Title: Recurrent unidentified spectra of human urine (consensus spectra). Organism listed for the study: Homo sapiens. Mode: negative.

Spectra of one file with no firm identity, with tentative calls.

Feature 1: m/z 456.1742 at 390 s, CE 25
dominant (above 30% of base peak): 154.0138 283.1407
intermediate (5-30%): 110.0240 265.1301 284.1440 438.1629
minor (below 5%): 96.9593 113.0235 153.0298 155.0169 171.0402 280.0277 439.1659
Neutral losses: H2O to 438.1629. Ranked ion formulas (unconfirmed): C18H34NO8S2- (score 0.24, explains 93%).

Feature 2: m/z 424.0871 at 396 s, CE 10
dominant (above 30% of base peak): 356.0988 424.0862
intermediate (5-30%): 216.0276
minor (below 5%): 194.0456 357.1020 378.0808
Best ion formula, uncertain: C16H19NNaO11-. Another ion of the same compound would help confirm this.
Peaks: 424.0862 C16H19NNaO11- precursor; 378.0808 C15H17NNaO9- (loss of CH2O2); 216.0276 C9H7NNaO4-

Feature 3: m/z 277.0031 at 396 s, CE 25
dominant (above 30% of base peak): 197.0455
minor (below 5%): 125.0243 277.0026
Ion C9H9O8S-, likely [M-H]- of C9H10O8S; structure open.
Peaks: 277.0026 C9H9O8S- precursor; 197.0455 C9H9O5- (loss of SO3)
Possible structures for C9H10O8S [M-H]- (probability): 2-hydroxy-3-[4-hydroxy-3-(sulfooxy)phenyl]propanoic acid, O=C(O)C(O)Cc1ccc(O)c(OS(=O)(=O)O)c1 9%; Ethyl gallate 3-sulfate, CCOC(=O)c1cc(O)c(O)c(OS(=O)(=O)O)c1 6%; other 85%

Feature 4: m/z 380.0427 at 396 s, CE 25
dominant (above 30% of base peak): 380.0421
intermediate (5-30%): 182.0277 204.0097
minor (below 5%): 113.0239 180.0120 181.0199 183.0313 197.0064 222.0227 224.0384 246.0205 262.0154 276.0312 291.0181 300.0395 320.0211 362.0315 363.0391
Neutral losses: C6H8O6 to 204.0097.

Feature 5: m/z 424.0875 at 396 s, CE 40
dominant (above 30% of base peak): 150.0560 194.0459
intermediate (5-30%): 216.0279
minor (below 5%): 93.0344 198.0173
Best ion formula, uncertain: C16H19NNaO11-. Another ion of the same compound would help confirm this.
Peaks: 216.0279 C9H7NNaO4-; 194.0459 C9H8NO4-; 150.0560 C8H8NO2-

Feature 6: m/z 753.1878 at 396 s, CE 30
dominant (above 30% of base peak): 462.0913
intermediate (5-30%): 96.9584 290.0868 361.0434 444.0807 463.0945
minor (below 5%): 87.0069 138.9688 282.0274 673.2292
Best ion formula, uncertain: C25H41N2O22S-.
Possible structures for C25H42N2O22S [M-H]- (probability): alpha-Neup5Ac-(2->3)-Galp-(1->3)-GalpNAc6S, CC(=O)NC1C(O)CC(OC2C(O)C(CO)OC(OC3C(O)C(COS(=O)(=O)O)OC(O)C3NC(C)=O)C2O)(C(=O)O)OC1C(O)C(O)CO 30%; alpha-NeupNAc-(2->6)-Galp-(1->4)-GlcpNAc6S, CC(=O)NC1C(O)OC(COS(=O)(=O)O)C(OC2OC(COC3(C(=O)O)CC(O)C(NC(C)=O)C(C(O)C(O)CO)O3)C(O)C(O)C2O)C1O 7%; CC(=O)NC1C(O)CC(OCC2OC(O)C(NC(C)=O)C(OC3OC(CO)C(OS(=O)(=O)O)C(O)C3O)C2O)(C(=O)O)OC1C(O)C(O)CO 4%; CC(=O)NC1C(O)CC(OCC2OC(O)C(NC(C)=O)C(OC3OC(COS(=O)(=O)O)C(O)C(O)C3O)C2O)(C(=O)O)OC1C(O)C(O)CO 4%; alpha-Neup5Ac-(2->3)-Galp6S-(1->4)-GlcpNAc, CC(=O)NC1C(O)OC(CO)C(OC2OC(COS(=O)(=O)O)C(O)C(OC3(C(=O)O)CC(O)C(NC(C)=O)C(C(O)C(O)CO)O3)C2O)C1O 3%; other 52%

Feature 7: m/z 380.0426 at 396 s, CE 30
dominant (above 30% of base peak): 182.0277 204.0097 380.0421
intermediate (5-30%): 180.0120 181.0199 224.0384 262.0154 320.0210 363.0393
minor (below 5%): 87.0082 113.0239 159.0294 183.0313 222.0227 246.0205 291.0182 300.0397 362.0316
Neutral losses: C6H8O6 to 204.0097.

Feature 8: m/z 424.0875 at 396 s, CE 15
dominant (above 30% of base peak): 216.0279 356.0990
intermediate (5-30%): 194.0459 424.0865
Best ion formula, uncertain: C16H19NNaO11-. Another ion of the same compound would help confirm this.
Peaks: 424.0865 C16H19NNaO11- precursor; 216.0279 C9H7NNaO4-; 194.0459 C9H8NO4-

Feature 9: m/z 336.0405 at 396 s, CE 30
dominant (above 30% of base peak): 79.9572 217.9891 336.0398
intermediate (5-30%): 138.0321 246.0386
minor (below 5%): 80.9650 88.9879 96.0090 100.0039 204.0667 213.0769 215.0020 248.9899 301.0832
Ranked ion formulas (unconfirmed): C11H14NO9S- (score 0.37, explains 86%).

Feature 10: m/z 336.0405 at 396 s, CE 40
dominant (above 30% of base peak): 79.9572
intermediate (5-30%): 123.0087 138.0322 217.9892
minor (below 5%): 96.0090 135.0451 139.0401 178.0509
Ranked ion formulas (unconfirmed): C11H14NO9S- (score 0.73, explains 100%). If right, neutral C11H15NO9S, [M-H]-.

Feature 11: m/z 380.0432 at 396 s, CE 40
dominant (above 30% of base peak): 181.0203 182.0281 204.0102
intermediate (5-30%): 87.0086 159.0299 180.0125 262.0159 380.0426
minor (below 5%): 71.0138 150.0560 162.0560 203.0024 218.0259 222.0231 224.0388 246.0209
Neutral losses: C6H8O6 to 204.0102. Low-mass fragments fit 87.0086 C3H3O3-. Ranked ion formulas (unconfirmed): C16H14NO8S- (score 0.09, explains 97%).

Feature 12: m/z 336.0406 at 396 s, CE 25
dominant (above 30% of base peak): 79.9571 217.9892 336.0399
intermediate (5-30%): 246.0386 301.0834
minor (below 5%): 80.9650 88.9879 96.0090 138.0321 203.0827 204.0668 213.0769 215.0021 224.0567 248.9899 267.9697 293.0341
Ranked ion formulas (unconfirmed): C11H14NO9S- (score 0.34, explains 80%).

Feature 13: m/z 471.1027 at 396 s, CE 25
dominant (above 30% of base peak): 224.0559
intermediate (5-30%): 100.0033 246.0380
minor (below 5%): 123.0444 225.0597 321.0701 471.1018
Low-mass fragments fit 100.0033 C3H2NO3-. Ranked ion formulas (unconfirmed): C26H19N2O5S- (score 0.12, explains 100%).

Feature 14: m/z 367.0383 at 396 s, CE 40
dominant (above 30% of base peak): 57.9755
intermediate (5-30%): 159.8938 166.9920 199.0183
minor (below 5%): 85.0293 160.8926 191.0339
Likely COC(=O)Cc1cn(C2OC(CO)C(O)C2O)c(=S)[nH]c1=O (C12H16N2O7S, [M+Cl]-). Class: Pyrimidine nucleosides.
Peaks: 57.9755 CNS-
Possible structures for C12H16N2O7S [M+Cl]- (probability): COC(=O)Cc1cn(C2OC(CO)C(O)C2O)c(=S)[nH]c1=O 75%; other 25%

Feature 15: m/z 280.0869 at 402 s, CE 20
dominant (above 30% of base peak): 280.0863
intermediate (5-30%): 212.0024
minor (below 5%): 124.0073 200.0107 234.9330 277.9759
The ion is C10H18NO6S-. Another ion of the same compound would help confirm this.

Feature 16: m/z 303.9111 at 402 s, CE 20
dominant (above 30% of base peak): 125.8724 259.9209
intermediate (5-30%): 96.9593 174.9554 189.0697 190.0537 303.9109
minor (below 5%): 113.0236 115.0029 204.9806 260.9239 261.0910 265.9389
Reads as inorganic or metal-containing ion.

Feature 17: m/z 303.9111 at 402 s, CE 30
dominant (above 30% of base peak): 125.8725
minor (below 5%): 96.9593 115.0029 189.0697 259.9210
Reads as inorganic or metal-containing ion.

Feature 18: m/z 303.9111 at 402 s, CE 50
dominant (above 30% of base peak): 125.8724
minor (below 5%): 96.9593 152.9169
Reads as inorganic or metal-containing ion.

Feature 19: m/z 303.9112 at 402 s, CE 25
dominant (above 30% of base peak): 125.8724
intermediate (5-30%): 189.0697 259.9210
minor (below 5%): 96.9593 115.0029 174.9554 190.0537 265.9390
Reads as inorganic or metal-containing ion.

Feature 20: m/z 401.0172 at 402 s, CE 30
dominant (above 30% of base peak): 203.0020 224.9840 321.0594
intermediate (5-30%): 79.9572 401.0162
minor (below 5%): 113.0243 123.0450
Neutral losses: SO3 to 321.0594, C6H8O6 to 224.9840.

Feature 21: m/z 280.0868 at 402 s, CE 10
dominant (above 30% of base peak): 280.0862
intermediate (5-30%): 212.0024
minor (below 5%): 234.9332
The ion is C10H18NO6S-. Another ion of the same compound would help confirm this.

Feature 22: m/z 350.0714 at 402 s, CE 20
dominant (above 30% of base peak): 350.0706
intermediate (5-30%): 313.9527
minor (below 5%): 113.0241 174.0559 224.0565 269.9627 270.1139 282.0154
Neutral losses: SO3 to 270.1139. Low-mass fragments fit 113.0241 C5H5O3-.

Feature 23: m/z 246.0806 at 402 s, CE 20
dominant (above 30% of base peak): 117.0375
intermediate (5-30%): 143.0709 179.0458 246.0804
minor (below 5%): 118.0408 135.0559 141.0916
Neutral losses: C5H7NO3 to 117.0375. Ranked ion formulas (unconfirmed): C10H16NO4S- (score 0.56, explains 71%). If right, neutral C10H17NO4S, [M-H]-. Assuming C10H16NO4S-: fragments: 143.0709 C7H11O3-, 117.0375 C5H9OS-.

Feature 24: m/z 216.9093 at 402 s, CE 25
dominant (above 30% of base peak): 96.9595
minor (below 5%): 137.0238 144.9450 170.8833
Reads as inorganic or metal-containing ion.

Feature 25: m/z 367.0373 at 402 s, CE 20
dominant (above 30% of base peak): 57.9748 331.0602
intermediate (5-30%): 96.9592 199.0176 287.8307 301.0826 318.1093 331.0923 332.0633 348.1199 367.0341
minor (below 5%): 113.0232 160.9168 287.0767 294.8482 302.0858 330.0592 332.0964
Likely COC(=O)Cc1cn(C2OC(CO)C(O)C2O)c(=S)[nH]c1=O (C12H16N2O7S, [M+Cl]-). Class: Pyrimidine nucleosides. A better scan would help confirm this.
Peaks: 367.0341 C12H16ClN2O7S- precursor; 331.0602 C12H15N2O7S- (loss of HCl); 96.9592 HO4S-; 57.9748 CNS-
Possible structures for C12H16N2O7S [M+Cl]- (probability): COC(=O)Cc1cn(C2OC(CO)C(O)C2O)c(=S)[nH]c1=O 70%; other 30%
